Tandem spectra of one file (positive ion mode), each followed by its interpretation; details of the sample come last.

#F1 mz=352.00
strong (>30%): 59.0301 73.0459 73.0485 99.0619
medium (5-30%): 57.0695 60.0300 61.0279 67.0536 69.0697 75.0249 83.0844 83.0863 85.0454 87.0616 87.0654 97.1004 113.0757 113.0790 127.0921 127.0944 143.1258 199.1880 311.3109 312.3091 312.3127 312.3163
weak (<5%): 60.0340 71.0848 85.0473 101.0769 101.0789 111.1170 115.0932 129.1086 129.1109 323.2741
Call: Low-mass fragments fit 69.0697 C5H9+, 57.0695 C4H9+. No formula scored well. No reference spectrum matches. Observed at 18.0 min.

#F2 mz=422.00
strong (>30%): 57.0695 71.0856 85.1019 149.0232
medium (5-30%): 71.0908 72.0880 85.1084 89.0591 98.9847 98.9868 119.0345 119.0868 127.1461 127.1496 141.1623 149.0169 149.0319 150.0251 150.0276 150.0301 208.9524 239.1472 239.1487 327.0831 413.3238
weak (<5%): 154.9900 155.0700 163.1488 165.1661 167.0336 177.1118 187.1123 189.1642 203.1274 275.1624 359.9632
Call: Low-mass fragments fit 150.0301 C6H4N3O2+, 149.0232 C8H5O3+, 71.0856 C5H11+, 57.0695 C4H9+. No formula scored well. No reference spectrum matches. Observed at 18.0 min.

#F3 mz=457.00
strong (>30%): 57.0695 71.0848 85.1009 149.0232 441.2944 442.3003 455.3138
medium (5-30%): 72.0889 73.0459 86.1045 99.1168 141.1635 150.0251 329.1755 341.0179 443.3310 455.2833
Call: Low-mass fragments fit 149.0232 C8H5O3+, 141.1635 C10H21+, 99.1168 C7H15+, 85.1009 C6H13+, 57.0695 C4H9+. No formula scored well. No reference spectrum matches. Observed at 18.0 min.

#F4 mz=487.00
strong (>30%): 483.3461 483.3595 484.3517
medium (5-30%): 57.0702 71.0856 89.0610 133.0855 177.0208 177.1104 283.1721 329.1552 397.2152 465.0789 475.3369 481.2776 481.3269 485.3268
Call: Low-mass fragments fit 71.0856 C5H11+, 57.0702 C4H9+. No formula scored well. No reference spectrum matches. Observed at 18.0 min.

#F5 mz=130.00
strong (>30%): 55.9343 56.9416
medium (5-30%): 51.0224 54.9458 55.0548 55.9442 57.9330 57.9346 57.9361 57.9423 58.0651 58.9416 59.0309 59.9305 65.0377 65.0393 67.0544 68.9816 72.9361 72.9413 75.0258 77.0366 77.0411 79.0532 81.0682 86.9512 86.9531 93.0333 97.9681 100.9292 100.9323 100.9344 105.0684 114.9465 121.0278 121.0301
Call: No formula scored well. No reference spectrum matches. Observed at 18.0 min.

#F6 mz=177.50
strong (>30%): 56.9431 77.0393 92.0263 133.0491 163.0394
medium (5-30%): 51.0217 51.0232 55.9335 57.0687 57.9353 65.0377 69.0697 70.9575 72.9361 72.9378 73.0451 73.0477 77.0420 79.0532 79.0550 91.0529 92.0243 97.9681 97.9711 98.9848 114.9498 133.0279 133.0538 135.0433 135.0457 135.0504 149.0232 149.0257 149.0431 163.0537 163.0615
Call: No formula scored well. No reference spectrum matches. Observed at 18.0 min.

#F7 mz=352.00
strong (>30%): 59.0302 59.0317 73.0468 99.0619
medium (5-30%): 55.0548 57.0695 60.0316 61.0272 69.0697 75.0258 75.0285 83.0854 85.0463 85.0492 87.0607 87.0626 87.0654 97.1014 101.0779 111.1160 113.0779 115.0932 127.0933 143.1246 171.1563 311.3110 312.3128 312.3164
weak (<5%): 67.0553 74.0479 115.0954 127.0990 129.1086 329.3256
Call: Low-mass fragments fit 97.1014 C7H13+, 83.0854 C6H11+, 69.0697 C5H9+, 57.0695 C4H9+. No formula scored well. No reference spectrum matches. Observed at 18.0 min.

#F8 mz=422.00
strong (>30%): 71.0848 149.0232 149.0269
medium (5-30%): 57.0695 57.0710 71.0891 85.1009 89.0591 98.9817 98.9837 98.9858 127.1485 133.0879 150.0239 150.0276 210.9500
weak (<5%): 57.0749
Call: Low-mass fragments fit 149.0232 C8H5O3+, 127.1485 C9H19+, 85.1009 C6H13+, 57.0695 C4H9+. No formula scored well. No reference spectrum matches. Observed at 18.0 min.

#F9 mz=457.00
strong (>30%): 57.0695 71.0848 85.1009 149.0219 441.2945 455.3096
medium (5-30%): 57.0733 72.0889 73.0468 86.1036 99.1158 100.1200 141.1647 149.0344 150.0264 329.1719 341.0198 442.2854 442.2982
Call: Low-mass fragments fit 149.0344 C7H5N2O2+, 85.1009 C6H13+, 57.0695 C4H9+. No formula scored well. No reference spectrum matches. Observed at 18.0 min.

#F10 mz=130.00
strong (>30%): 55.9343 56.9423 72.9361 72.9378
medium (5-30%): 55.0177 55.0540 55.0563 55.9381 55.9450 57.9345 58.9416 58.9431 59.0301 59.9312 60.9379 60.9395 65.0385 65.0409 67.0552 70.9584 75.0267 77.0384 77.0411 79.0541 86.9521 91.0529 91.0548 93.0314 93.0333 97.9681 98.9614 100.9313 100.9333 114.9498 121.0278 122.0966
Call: No formula scored well. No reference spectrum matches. Observed at 18.0 min.

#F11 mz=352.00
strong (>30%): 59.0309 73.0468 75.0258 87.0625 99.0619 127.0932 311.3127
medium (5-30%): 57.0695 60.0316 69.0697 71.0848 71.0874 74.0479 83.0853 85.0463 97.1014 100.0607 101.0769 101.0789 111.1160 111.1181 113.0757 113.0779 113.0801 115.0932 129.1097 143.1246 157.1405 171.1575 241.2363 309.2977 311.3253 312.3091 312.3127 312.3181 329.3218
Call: Low-mass fragments fit 97.1014 C7H13+, 83.0853 C6H11+, 69.0697 C5H9+, 57.0695 C4H9+. No formula scored well. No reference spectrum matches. Observed at 18.0 min.

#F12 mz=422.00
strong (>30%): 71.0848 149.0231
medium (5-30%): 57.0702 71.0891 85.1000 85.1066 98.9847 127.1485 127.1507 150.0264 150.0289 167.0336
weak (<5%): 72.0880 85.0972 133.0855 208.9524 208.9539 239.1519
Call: Low-mass fragments fit 149.0231 C8H5O3+, 127.1485 C9H19+, 57.0702 C4H9+. No formula scored well. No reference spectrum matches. Observed at 18.0 min.

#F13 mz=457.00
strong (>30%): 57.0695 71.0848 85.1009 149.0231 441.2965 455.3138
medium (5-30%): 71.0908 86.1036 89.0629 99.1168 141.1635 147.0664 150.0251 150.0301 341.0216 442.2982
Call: Low-mass fragments fit 150.0301 C6H4N3O2+, 149.0231 C8H5O3+, 147.0664 C7H7N4+, 141.1635 C10H21+, 99.1168 C7H15+, 85.1009 C6H13+, 57.0695 C4H9+. No formula scored well. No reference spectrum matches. Observed at 18.0 min.

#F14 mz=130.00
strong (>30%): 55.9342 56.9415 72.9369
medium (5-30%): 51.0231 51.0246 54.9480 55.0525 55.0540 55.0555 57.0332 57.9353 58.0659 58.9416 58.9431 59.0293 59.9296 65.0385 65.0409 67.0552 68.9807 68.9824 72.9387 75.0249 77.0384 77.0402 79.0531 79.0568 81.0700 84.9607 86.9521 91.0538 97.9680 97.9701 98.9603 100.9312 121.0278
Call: No formula scored well. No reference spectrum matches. Observed at 18.0 min.

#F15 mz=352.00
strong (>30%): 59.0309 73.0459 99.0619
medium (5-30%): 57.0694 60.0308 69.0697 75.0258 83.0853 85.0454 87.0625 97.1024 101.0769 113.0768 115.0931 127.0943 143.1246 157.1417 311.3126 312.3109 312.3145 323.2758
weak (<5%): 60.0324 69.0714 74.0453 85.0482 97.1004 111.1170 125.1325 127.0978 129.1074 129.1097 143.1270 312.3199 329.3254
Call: Low-mass fragments fit 83.0853 C6H11+, 69.0697 C5H9+. No formula scored well. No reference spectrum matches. Observed at 18.0 min.

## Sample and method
Method: in-house method, reversed-phase LC-HRMS
Run type: blank
Keywords: Network
Accession: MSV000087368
